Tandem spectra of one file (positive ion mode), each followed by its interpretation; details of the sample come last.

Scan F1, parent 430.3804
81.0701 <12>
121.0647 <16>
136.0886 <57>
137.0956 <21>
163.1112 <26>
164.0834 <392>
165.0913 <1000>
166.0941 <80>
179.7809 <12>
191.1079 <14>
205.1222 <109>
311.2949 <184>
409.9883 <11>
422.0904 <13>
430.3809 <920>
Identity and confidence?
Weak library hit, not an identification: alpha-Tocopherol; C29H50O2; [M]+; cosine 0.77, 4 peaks. tR 7.0 min.

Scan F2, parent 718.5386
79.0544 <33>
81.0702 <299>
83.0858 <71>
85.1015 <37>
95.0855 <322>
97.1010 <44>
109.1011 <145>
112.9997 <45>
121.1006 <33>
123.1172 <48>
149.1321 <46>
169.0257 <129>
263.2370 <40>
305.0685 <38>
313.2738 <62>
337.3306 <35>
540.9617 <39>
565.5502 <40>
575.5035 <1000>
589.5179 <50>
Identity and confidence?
[M+NH4]+ of C39H73O8P; a weak lead is 1-palmitoyl-2-linoleoyl-glycero-3-phosphoethanol, CCCCCC=CCC=CCCCCCCCC(=O)OC(COC(=O)CCCCCCCCCCCCCCC)COP(=O)(O)OCC or something close to it. Estimated probability 0.64. tR 6.9 min.
Ranked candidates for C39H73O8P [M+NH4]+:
1-palmitoyl-2-linoleoyl-glycero-3-phosphoethanol, CCCCCC=CCC=CCCCCCCCC(=O)OC(COC(=O)CCCCCCCCCCCCCCC)COP(=O)(O)OCC 0.64
CCCCCC=CCC=CCCCCCCCC(=O)OCC(COP(=O)(O)OCC)OC(=O)CCCCCCCCCCCCCCC 0.10
CCCCCCCC=CCCCCCCCC(=O)OCC(COP(=O)(O)OCC)OC(=O)CCCCCCCC=CCCCCCCC 0.03
something else 0.23
Peak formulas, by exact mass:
m/z 589.5179 C38H69O4+
m/z 575.5035 C37H67O4+
m/z 313.2738 C19H37O3+
m/z 169.0257 C4H10O5P+
m/z 149.1321 C11H17+
m/z 123.1172 C9H15+
m/z 112.9997 CH6O4P+
m/z 109.1011 C8H13+
m/z 97.1010 C7H13+
m/z 95.0855 C7H11+
m/z 83.0858 C6H11+
m/z 81.0702 C6H9+

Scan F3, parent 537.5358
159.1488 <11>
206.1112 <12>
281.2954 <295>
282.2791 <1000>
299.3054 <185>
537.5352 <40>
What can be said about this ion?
Likely N-[2-(hexadecanoylamino)ethyl]hexadecanamide, CCCCCCCCCCCCCCCC(=O)NCCNC(=O)CCCCCCCCCCCCCCC or a close isomer (C34H68N2O2, [M+H]+). Estimated probability 0.73. tR 7.1 min.
Ranked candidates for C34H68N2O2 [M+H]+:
N-[2-(hexadecanoylamino)ethyl]hexadecanamide, CCCCCCCCCCCCCCCC(=O)NCCNC(=O)CCCCCCCCCCCCCCC 0.73
2-hexyl-N-[2-(2-hexyldecanoylamino)ethyl]decanamide, CCCCCCCCC(CCCCCC)C(=O)NCCNC(=O)C(CCCCCC)CCCCCCCC 0.04
something else 0.23
Peak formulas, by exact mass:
m/z 537.5352 C34H69N2O2+ precursor
m/z 299.3054 C18H39N2O+
m/z 282.2791 C18H36NO+
m/z 281.2954 C18H37N2+

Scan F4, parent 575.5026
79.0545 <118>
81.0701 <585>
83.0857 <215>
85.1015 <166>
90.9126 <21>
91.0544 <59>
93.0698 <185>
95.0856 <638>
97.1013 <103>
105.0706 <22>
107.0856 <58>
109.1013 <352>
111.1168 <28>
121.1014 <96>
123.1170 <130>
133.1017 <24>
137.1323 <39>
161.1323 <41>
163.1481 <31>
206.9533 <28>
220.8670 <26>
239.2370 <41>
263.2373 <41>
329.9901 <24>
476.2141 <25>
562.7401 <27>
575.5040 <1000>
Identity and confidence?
Tentative composition C37H67O4+. This spectrum alone may not be enough to confirm it. Estimated probability 0.64. tR 6.9 min.
Peak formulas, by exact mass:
m/z 575.5040 C37H67O4+ precursor
m/z 263.2373 C18H31O+
m/z 239.2370 C16H31O+
m/z 163.1481 C12H19+
m/z 161.1323 C12H17+
m/z 137.1323 C10H17+
m/z 123.1170 C9H15+
m/z 121.1014 C9H13+
m/z 111.1168 C8H15+
m/z 109.1013 C8H13+
m/z 107.0856 C8H11+
m/z 97.1013 C7H13+
m/z 95.0856 C7H11+
m/z 93.0698 C7H9+
m/z 91.0544 C7H7+
m/z 85.1015 C6H13+
m/z 83.0857 C6H11+
m/z 81.0701 C6H9+
m/z 79.0545 C6H7+

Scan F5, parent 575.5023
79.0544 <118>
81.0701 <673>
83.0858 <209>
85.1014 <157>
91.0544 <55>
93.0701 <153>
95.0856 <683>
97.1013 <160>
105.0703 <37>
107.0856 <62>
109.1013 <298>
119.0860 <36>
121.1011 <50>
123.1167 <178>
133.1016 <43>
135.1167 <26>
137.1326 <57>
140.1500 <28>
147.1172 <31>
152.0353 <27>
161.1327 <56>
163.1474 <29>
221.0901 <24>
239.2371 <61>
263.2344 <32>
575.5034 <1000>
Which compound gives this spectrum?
Ranked ion formulas (unconfirmed): C37H67O4+, score 0.46. Small ions: 161.1327 C12H17+, 137.1326 C10H17+, 133.1016 C10H13+, 123.1167 C9H15+, 121.1011 C9H13+, 119.0860 C9H11+, 109.1013 C8H13+, 107.0856 C8H11+, 105.0703 C8H9+, 97.1013 C7H13+, 95.0856 C7H11+, 93.0701 C7H9+, 91.0544 C7H7+, 85.1014 C6H13+, 83.0858 C6H11+, 81.0701 C6H9+, 79.0544 C6H7+. tR 7.2 min.

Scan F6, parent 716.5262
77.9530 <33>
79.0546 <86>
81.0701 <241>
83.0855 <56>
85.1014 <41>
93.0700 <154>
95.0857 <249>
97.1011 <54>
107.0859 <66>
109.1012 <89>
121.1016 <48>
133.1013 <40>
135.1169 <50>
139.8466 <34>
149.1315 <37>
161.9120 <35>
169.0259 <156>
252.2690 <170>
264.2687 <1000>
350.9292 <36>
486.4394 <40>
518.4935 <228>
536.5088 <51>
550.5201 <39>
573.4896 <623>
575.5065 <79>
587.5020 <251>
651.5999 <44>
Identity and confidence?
Composition C39H75NO8P+; not identified further. This scan alone may not settle the call. Estimated probability 0.97. tR 6.6 min.
Peak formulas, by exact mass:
m/z 587.5020 C38H67O4+
m/z 575.5065 C37H67O4+
m/z 573.4896 C37H65O4+
m/z 518.4935 C34H64NO2+
m/z 264.2687 C18H34N+
m/z 252.2690 C17H34N+
m/z 169.0259 C4H10O5P+
m/z 135.1169 C10H15+
m/z 121.1016 C9H13+
m/z 109.1012 C8H13+
m/z 107.0859 C8H11+
m/z 97.1011 C7H13+
m/z 95.0857 C7H11+
m/z 93.0700 C7H9+
m/z 85.1014 C6H13+
m/z 83.0855 C6H11+
m/z 81.0701 C6H9+
m/z 79.0546 C6H7+

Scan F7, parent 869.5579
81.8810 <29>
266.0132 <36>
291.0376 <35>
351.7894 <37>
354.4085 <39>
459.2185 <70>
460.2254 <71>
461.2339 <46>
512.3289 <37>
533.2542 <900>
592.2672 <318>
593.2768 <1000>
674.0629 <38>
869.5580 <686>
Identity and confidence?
Tentative composition C55H73N4O5+. Estimated probability 0.51. tR 7.0 min.
Ranked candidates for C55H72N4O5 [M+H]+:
C=Cc1c(C)c2cc3nc(c4c5[nH]c(cc6nc(cc1[nH]2)C(C)=C6CC)c(C)c5C(=O)C4C(=O)OC)C(CCC(=O)OCC=C(C)CCC=C(C)CCCC(C)CCCC(C)C)C3C (in silico) 0.13
something else 0.87
Peak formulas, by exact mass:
m/z 869.5580 C55H73N4O5+ precursor
m/z 593.2768 C35H37N4O5+
m/z 592.2672 C35H36N4O5+•
m/z 533.2542 C33H33N4O3+

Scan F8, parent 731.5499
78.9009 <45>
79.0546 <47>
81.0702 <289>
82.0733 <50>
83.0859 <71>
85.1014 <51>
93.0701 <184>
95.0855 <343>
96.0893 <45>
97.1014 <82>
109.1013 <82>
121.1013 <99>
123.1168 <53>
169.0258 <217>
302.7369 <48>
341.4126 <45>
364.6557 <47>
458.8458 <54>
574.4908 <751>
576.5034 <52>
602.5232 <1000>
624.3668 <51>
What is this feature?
Small ions: 123.1168 C9H15+, 121.1013 C9H13+, 109.1013 C8H13+, 97.1014 C7H13+, 95.0855 C7H11+, 93.0701 C7H9+, 85.1014 C6H13+, 83.0859 C6H11+, 81.0702 C6H9+. tR 6.8 min.

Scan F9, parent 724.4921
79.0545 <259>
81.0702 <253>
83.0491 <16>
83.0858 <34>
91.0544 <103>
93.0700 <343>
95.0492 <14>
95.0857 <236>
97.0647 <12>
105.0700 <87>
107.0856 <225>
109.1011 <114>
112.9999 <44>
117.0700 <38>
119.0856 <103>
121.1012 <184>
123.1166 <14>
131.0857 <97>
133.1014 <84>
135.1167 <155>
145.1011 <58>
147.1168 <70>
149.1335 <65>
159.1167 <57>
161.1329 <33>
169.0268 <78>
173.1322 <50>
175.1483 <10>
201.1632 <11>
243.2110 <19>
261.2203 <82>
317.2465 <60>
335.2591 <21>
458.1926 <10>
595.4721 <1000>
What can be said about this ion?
Tentative composition C40H71NO8P+. Estimated probability 0.86. tR 6.5 min.
Peak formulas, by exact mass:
m/z 317.2465 C21H33O2+
m/z 261.2203 C18H29O+
m/z 173.1322 C13H17+
m/z 169.0268 C4H10O5P+
m/z 159.1167 C12H15+
m/z 149.1335 C11H17+
m/z 147.1168 C11H15+
m/z 145.1011 C11H13+
m/z 135.1167 C10H15+
m/z 133.1014 C10H13+
m/z 131.0857 C10H11+
m/z 121.1012 C9H13+
m/z 119.0856 C9H11+
m/z 112.9999 CH6O4P+
m/z 109.1011 C8H13+
m/z 107.0856 C8H11+
m/z 105.0700 C8H9+
m/z 95.0857 C7H11+
m/z 93.0700 C7H9+
m/z 91.0544 C7H7+
m/z 81.0702 C6H9+
m/z 79.0545 C6H7+

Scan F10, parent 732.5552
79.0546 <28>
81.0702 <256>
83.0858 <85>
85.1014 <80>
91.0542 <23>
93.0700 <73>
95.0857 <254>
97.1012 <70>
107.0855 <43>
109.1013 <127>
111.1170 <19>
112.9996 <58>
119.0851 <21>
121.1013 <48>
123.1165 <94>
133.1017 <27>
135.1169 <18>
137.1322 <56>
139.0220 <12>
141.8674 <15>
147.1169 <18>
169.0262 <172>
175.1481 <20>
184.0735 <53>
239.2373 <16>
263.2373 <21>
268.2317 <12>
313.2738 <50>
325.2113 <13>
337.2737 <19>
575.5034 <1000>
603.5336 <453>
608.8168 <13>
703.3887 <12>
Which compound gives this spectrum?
Likely formula C40H75O8P ([M+NH4]+, ion C40H79NO8P+). Likely class: Glycerophospholipids. Estimated probability 0.98. tR 7.2 min.
Ranked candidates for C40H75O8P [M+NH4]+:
CCCCCC=CCC=CCCCCCCCC(=O)OC(COC(=O)CCCCCCCCCCCCCCC)COP(=O)(O)OCCC 0.30
CCCCCC=CCC=CCCCCCCCCCC(=O)OC(COC(=O)CCCCCCCCCCCCCCC)COP(=O)(O)OC 0.15
CCCCCCCCC=CCCCCCCCC(=O)OCC(COP(=O)(O)OC)OC(=O)CCCCCCCC=CCCCCCCCC 0.12
something else 0.43
Peak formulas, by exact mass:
m/z 603.5336 C39H71O4+
m/z 575.5034 C37H67O4+
m/z 313.2738 C19H37O3+
m/z 184.0735 C5H15NO4P+
m/z 169.0262 C4H10O5P+
m/z 137.1322 C10H17+
m/z 123.1165 C9H15+
m/z 121.1013 C9H13+
m/z 112.9996 CH6O4P+
m/z 109.1013 C8H13+
m/z 107.0855 C8H11+
m/z 97.1012 C7H13+
m/z 95.0857 C7H11+
m/z 93.0700 C7H9+
m/z 85.1014 C6H13+
m/z 83.0858 C6H11+
m/z 81.0702 C6H9+

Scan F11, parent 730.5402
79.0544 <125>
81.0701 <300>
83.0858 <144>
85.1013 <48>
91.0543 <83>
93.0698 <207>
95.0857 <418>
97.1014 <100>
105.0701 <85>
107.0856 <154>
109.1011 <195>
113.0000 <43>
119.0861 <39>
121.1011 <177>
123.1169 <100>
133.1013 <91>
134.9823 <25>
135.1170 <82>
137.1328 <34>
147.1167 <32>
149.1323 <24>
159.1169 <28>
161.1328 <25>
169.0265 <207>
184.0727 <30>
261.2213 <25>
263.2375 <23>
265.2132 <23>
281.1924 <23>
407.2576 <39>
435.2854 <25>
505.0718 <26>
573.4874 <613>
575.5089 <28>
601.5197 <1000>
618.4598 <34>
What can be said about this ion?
Tentative composition C40H77NO8P+. Estimated probability 0.55. tR 6.9 min.
Peak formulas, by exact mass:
m/z 601.5197 C39H69O4+
m/z 573.4874 C37H65O4+
m/z 169.0265 C4H10O5P+
m/z 135.1170 C10H15+
m/z 133.1013 C10H13+
m/z 123.1169 C9H15+
m/z 121.1011 C9H13+
m/z 113.0000 CH6O4P+
m/z 109.1011 C8H13+
m/z 107.0856 C8H11+
m/z 105.0701 C8H9+
m/z 97.1014 C7H13+
m/z 95.0857 C7H11+
m/z 93.0698 C7H9+
m/z 91.0543 C7H7+
m/z 85.1013 C6H13+
m/z 83.0858 C6H11+
m/z 81.0701 C6H9+
m/z 79.0544 C6H7+

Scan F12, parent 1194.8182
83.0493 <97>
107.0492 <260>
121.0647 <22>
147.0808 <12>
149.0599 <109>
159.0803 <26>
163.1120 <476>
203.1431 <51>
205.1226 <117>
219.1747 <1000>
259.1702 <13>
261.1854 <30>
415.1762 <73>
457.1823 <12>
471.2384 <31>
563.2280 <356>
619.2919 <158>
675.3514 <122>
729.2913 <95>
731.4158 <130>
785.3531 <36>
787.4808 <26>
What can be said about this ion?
[M+NH4]+ of C73H108O12, probably Antioxidant 1010, CC(C)(C)c1cc(CCC(=O)OCC(COC(=O)CCc2cc(C(C)(C)C)c(O)c(C(C)(C)C)c2)(COC(=O)CCc2cc(C(C)(C)C)c(O)c(C(C)(C)C)c2)COC(=O)CCc2cc(C(C)(C)C)c(O)c(C(C)(C)C)c2)cc(C(C)(C)C)c1O. Estimated probability 0.85. tR 6.6 min.
Ranked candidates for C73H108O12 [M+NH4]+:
Antioxidant 1010, CC(C)(C)c1cc(CCC(=O)OCC(COC(=O)CCc2cc(C(C)(C)C)c(O)c(C(C)(C)C)c2)(COC(=O)CCc2cc(C(C)(C)C)c(O)c(C(C)(C)C)c2)COC(=O)CCc2cc(C(C)(C)C)c(O)c(C(C)(C)C)c2)cc(C(C)(C)C)c1O 0.85
something else 0.15
Peak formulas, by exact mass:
m/z 731.4158 C44H59O9+
m/z 729.2913 C41H45O12+
m/z 675.3514 C40H51O9+
m/z 415.1762 C23H27O7+
m/z 219.1747 C15H23O+
m/z 205.1226 C13H17O2+
m/z 203.1431 C14H19O+
m/z 163.1120 C11H15O+
m/z 149.0599 C9H9O2+
m/z 107.0492 C7H7O+ hydroxybenzyl
m/z 83.0493 C5H7O+

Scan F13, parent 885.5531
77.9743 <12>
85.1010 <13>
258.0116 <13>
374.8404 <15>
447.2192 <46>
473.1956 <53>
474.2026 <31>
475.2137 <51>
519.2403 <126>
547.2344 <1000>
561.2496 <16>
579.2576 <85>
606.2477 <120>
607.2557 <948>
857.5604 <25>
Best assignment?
[M+H]+ of C55H72N4O6; a weak lead is Pheophytin-b, C=Cc1c(C)c2cc3nc(c4c5[nH]c(cc6nc(cc1[nH]2)C(C=O)=C6CC)c(C)c5C(=O)C4C(=O)OC)C(CCC(=O)OCC=C(C)CCCC(C)CCCC(C)CCCC(C)C)C3C or something close to it. Estimated probability 0.66. tR 6.9 min.
Ranked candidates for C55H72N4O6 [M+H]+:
Pheophytin-b, C=Cc1c(C)c2cc3nc(c4c5[nH]c(cc6nc(cc1[nH]2)C(C=O)=C6CC)c(C)c5C(=O)C4C(=O)OC)C(CCC(=O)OCC=C(C)CCCC(C)CCCC(C)CCCC(C)C)C3C 0.66
something else 0.34
Peak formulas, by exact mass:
m/z 607.2557 C35H35N4O6+
m/z 606.2477 C35H34N4O6+•
m/z 547.2344 C33H31N4O4+
m/z 519.2403 C32H31N4O3+

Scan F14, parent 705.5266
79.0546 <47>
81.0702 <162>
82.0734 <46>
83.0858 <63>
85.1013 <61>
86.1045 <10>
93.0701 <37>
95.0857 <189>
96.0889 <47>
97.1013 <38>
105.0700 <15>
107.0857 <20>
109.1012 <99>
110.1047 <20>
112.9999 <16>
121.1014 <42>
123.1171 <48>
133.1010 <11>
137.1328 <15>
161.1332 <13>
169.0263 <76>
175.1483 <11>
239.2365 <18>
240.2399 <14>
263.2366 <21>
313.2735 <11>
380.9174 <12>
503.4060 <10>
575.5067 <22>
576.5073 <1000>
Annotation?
Composition C38H75NO8P+; not identified further. What was isolated is the M+1 isotope of that ion. tR 6.6 min.

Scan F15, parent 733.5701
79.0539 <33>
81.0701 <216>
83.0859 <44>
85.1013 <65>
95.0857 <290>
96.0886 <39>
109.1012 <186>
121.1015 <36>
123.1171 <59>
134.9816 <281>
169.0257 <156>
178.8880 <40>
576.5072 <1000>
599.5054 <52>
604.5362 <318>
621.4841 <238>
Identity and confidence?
Small ions: 123.1171 C9H15+, 109.1012 C8H13+, 95.0857 C7H11+, 85.1013 C6H13+, 81.0701 C6H9+. tR 6.8 min.

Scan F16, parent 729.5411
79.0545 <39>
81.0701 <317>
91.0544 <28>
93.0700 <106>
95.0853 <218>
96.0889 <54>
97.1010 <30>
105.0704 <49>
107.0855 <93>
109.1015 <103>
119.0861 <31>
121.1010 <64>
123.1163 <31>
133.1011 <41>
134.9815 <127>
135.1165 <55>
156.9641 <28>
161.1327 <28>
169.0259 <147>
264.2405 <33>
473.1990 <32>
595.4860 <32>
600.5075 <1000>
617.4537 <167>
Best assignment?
Ranked ion formulas (unconfirmed): C39H79NaO8P+, score 0.13. Small ions: 135.1165 C10H15+, 121.1010 C9H13+, 109.1015 C8H13+, 107.0855 C8H11+, 95.0853 C7H11+, 93.0700 C7H9+, 81.0701 C6H9+. tR 6.8 min.

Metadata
Source: Cucumis melo
Instrument: Q Exactive
Sample: material: stem 2; treatment: Bacillus FZB42
Dataset: bacterized plants
